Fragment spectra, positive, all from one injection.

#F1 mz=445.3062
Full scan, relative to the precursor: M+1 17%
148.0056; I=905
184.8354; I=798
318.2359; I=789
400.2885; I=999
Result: Tentative composition C26H41N2O4+. This ion alone may not settle the call. Retention time: 10.9 min. CE 32.

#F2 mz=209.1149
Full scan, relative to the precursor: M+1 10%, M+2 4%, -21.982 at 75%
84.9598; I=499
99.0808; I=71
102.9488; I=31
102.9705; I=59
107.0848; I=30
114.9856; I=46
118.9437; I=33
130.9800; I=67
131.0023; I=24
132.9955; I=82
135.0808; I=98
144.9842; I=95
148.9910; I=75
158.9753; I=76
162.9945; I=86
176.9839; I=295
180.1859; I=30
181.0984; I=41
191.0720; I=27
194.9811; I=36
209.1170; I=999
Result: Fragments with one fitting formula: 135.0808 C9H11O+, 99.0808 C6H11O+. Retention time: 10.9 min. CE 32.

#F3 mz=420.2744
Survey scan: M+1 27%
107.0734; I=25
119.0727; I=47 C8H9N+•
132.0817; I=27 C9H10N+
155.9829; I=20
165.0790; I=72 C9H11NO2+•
176.1438; I=50 C12H18N+
205.1110; I=36
220.1332; I=29 C13H18NO2+
221.1401; I=36
274.1813; I=128 C17H24NO2+ (C7H14O3 lost)
320.1867; I=331 C18H26NO4+ (C6H12O lost)
325.7286; I=20
371.1586; I=30
374.2735; I=33
388.1400; I=25
402.2417; I=27
403.1847; I=29
420.2741; I=999 precursor
Result: Tentative composition C24H38NO5+. Confidence 0.72. Retention time: 10.9 min. CE 32.

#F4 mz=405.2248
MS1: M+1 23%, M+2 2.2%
303.1594; I=12 C18H23O4+ (C3H11NaO2 lost)
373.1986; I=53 C20H30NaO5+ (CH4O lost)
387.1239; I=8
387.2179; I=41
405.2248; I=999 precursor
Result: Ion C21H34NaO6+, likely [M+Na]+ of C21H34O6; structure open. Confidence 0.85. Retention time: 10.9 min. CE 32.

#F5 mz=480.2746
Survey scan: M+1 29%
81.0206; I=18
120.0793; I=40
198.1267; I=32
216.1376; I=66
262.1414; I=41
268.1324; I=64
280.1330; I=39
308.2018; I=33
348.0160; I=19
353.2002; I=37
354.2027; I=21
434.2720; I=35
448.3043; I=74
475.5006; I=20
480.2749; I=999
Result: Ion formula C29H38NO5+; adduct and structure open. This ion alone may not settle the call. Retention time: 10.9 min. CE 32.

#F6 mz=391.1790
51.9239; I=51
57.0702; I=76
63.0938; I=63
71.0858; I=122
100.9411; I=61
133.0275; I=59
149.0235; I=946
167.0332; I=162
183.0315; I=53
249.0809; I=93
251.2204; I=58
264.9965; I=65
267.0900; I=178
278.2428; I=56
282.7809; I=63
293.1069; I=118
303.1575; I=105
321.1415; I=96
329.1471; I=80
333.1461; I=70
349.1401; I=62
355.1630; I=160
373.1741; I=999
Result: Fragments with one fitting formula: 71.0858 C5H11+, 57.0702 C4H9+. The spectrum may be mixed. Retention time: 10.9 min. CE 32.

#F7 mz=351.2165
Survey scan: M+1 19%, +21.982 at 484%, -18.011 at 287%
67.0548; I=46 C5H7+
81.0703; I=74 C6H9+
85.0652; I=43 C5H9O+
93.0702; I=35 C7H9+
95.0853; I=38 C7H11+
105.0705; I=33 C8H9+
119.0856; I=42 C9H11+
131.0867; I=70
143.0875; I=49
145.1014; I=59 C11H13+
147.0825; I=39
147.1163; I=39 C11H15+
155.0858; I=34 C12H11+ (C8H20O5 lost)
157.1062; I=31
159.0814; I=32 C11H11O+ (C9H20O4 lost)
159.1183; I=51
185.0954; I=52 C13H13O+ (C7H18O4 lost)
199.1124; I=46
202.8756; I=100
213.1286; I=43
217.1230; I=45 C14H17O2+ (C6H14O3 lost)
218.8673; I=141
220.8861; I=96
257.1580; I=43
258.8666; I=41
263.2013; I=58 C17H27O2+ (C3H4O3 lost)
273.1897; I=38
279.1864; I=36
287.2031; I=51
297.1856; I=141 C20H25O2+ (3 H2O lost)
304.9467; I=73
315.1953; I=255 C20H27O3+ (2 H2O lost)
322.9523; I=121
333.2063; I=380 C20H29O4+ (H2O lost)
336.9349; I=46
351.2171; I=999 precursor
Result: Ion C20H31O5+, likely [M+H]+ of C20H30O5; structure open. Confidence 0.76. Retention time: 10.9 min. CE 32.
Possible structures for C20H30O5 [M+H]+ (probability): 19-hydroxy-PGB2, CC(O)CCCC(O)C=CC1=C(CC=CCCCC(=O)O)C(=O)CC1, p=0.12; not listed, p=0.88

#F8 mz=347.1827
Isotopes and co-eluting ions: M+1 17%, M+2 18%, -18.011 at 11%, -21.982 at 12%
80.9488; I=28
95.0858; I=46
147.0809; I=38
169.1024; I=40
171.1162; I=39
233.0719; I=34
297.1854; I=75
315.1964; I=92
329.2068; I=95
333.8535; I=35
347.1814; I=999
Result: Tentative composition C18H28NaO5+. This scan alone may not settle the call. Retention time: 10.9 min. CE 32.

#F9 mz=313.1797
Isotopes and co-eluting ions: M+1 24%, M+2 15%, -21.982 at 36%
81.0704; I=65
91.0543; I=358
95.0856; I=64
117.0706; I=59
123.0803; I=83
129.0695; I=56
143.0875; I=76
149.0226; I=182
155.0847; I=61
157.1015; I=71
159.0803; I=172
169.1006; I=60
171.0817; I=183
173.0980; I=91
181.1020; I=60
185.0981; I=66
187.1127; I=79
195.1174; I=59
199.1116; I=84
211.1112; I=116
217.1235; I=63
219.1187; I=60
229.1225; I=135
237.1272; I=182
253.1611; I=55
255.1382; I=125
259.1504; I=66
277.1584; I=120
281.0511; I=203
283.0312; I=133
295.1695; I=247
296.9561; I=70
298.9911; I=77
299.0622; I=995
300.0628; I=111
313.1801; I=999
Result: Losses from the precursor: H2O to 295.1695, 2 H2O to 277.1584. Fragments with one fitting formula: 157.1015 C12H13+, 129.0695 C10H9+, 123.0803 C8H11O+, 117.0706 C9H9+, 95.0856 C7H11+, 91.0543 C7H7+, 81.0704 C6H9+. Commonly read as 91.0543 (benzyl or tropylium), though other structures fit. Retention time: 10.9 min. CE 32.

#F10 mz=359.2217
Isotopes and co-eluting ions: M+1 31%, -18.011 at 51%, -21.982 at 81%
60.0812; I=186
67.0548; I=269 C5H7+
68.0582; I=143
69.0703; I=182 C5H9+
79.0549; I=180 C6H7+
81.0701; I=999 C6H9+
82.0736; I=364
85.0287; I=376 C4H5O2+
93.0697; I=168 C7H9+
95.0855; I=961 C7H11+
96.0891; I=495
131.0865; I=206 C10H11+
137.1325; I=857 C10H17+
138.1362; I=896
145.1022; I=251 C11H13+
155.1423; I=636 C10H19O+
156.1470; I=639
300.1903; I=286
300.8727; I=155
323.2018; I=457 C22H27O2+ (2 H2O lost)
341.2155; I=694
Result: Ion C22H31O4+, likely [M+H]+ of C22H30O4; structure open. Confidence 0.77. Retention time: 10.9 min. CE 32.

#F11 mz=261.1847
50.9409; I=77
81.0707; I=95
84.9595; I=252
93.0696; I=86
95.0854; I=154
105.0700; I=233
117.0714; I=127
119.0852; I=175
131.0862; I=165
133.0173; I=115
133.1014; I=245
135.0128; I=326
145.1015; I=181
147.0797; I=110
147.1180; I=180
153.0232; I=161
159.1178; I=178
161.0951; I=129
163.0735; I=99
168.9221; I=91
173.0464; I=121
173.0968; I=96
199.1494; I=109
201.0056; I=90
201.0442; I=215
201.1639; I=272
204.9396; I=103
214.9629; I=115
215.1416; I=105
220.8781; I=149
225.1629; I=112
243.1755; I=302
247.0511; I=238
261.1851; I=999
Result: Ion formula C17H25O2+; adduct and structure open. The spectrum may be mixed. Retention time: 10.9 min. CE 32.

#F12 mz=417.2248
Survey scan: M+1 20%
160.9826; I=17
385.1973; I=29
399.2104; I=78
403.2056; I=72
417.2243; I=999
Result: Ion formula C22H34NaO6+; adduct and structure open. This scan alone may not settle the call. Retention time: 10.9 min. CE 32.

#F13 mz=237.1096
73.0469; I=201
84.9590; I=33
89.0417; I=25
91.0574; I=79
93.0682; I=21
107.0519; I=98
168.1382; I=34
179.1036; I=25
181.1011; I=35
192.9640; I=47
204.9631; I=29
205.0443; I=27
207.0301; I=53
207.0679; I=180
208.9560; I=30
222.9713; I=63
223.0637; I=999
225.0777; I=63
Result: Reads as siloxane background ion. Confidence 0.95. The spectrum may be mixed. Retention time: 10.9 min. CE 32.

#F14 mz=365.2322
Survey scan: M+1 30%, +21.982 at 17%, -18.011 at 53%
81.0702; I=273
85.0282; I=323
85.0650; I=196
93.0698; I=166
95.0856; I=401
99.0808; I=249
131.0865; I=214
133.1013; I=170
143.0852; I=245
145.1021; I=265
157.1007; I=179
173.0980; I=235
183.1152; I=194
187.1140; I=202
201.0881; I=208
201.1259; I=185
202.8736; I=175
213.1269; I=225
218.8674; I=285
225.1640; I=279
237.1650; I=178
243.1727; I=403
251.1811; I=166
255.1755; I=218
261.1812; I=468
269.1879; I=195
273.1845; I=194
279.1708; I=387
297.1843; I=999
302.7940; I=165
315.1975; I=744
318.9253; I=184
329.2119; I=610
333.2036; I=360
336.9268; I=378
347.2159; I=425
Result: Ion formula C21H33O5+; adduct and structure open. This ion alone may not settle the call. Retention time: 10.9 min. CE 32.

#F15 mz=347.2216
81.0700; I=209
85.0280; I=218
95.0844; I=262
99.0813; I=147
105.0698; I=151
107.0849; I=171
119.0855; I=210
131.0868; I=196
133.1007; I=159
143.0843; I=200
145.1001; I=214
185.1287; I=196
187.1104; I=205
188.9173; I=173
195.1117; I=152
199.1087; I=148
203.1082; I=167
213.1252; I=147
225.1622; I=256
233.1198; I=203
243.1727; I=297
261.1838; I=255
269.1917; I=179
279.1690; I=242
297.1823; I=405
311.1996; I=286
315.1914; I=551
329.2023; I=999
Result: Tentative composition C21H31O4+. The spectrum may be mixed. Retention time: 10.9 min. CE 32.

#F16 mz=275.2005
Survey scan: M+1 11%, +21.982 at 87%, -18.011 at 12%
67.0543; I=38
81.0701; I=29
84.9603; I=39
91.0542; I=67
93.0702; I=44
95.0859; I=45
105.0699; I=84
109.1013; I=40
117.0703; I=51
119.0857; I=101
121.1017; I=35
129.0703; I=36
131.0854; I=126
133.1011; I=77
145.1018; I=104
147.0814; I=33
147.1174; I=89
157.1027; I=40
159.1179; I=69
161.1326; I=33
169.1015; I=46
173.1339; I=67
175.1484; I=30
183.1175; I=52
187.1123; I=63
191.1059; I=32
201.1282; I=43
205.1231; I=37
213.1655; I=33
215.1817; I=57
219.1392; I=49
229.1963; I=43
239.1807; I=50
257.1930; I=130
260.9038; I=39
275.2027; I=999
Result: Losses from the precursor: 2 H2O to 239.1807, CH2O2 to 229.1963, C4H8 to 219.1392. Fragments with one fitting formula: 161.1326 C12H17+, 147.1174 C11H15+, 145.1018 C11H13+, 133.1011 C10H13+, 131.0854 C10H11+, 129.0703 C10H9+, 121.1017 C9H13+, 119.0857 C9H11+, 117.0703 C9H9+, 109.1013 C8H13+, 105.0699 C8H9+, 95.0859 C7H11+, 93.0702 C7H9+, 91.0542 C7H7+, 81.0701 C6H9+, 67.0543 C5H7+. Commonly read as 91.0542 (benzyl or tropylium), though other structures fit. Retention time: 10.9 min. CE 32.

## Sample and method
Instrument: Thermo Q Exactive HF-X Orbitrap
This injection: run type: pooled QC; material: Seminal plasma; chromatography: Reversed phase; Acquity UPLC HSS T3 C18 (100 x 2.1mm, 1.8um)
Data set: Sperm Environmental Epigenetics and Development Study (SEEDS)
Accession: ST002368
